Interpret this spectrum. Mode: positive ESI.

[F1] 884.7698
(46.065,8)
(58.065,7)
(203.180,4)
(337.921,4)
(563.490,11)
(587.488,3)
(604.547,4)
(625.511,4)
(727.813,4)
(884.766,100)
The ion is C56H102NO6+. RT = 91.4 min

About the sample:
Source: Homo sapiens
Instrument: 6545 Q-TOF LC/MS
Study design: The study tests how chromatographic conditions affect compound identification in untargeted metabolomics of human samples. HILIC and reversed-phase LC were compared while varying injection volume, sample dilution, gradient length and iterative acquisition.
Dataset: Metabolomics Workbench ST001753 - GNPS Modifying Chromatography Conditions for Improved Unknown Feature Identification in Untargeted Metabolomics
Tags: GNPS
MassIVE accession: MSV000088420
